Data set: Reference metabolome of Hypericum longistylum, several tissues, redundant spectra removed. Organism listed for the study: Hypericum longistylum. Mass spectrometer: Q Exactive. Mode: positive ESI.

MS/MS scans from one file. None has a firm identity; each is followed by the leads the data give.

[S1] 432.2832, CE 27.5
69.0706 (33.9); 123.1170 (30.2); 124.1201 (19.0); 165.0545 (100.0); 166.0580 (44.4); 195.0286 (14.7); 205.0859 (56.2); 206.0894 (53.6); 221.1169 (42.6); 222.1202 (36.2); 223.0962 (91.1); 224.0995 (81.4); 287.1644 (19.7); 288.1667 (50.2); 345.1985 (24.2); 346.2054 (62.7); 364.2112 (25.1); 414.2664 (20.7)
Low-mass fragments fit 123.1170 C9H15+, 69.0706 C5H9+. Formula: undetermined. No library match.

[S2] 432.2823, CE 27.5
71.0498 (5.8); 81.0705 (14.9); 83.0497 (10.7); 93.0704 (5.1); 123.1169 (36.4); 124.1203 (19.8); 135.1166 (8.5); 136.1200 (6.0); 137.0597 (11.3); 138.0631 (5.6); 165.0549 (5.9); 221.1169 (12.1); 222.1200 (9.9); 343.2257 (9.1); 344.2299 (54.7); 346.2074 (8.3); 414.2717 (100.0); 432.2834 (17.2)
Neutral losses: H2O to 414.2717. Low-mass fragments fit 135.1166 C10H15+, 123.1169 C9H15+, 93.0704 C7H9+, 83.0497 C5H7O+, 81.0705 C6H9+, 71.0498 C4H7O+. Formula candidates: C22H39N3NaO4+ (score 0.15, explains 79%). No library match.

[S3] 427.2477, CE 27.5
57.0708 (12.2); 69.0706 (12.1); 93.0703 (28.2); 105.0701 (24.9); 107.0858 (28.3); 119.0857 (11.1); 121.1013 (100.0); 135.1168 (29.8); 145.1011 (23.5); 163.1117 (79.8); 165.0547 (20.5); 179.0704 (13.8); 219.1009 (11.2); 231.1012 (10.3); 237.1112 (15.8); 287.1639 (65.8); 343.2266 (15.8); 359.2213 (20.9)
Tentative composition C26H35O5+. Estimated probability 0.86.
Assigned peaks: 359.2213 = C22H31O4+ (loss of C4H4O); 343.2266 = C22H31O3+ (loss of C4H4O2); 287.1639 = C18H23O3+ (loss of C8H12O2); 231.1012 = C14H15O3+ (loss of C12H20O2); 219.1009 = C13H15O3+; 179.0704 = C10H11O3+; 165.0547 = C9H9O3+; 163.1117 = C11H15O+; 145.1011 = C11H13+; 135.1168 = C10H15+; 121.1013 = C9H13+; 119.0857 = C9H11+; 107.0858 = C8H11+; 105.0701 = C8H9+; 93.0703 = C7H9+; 69.0706 = C5H9+; 57.0708 = C4H9+
Chance of each structure for C26H36O6 [M+H-H2O]+: Bufotalin, CC(=O)OC1CC2(O)C3CCC4CC(O)CCC4(C)C3CCC2(C)C1c1ccc(=O)oc1: 11%; none of these: 89%
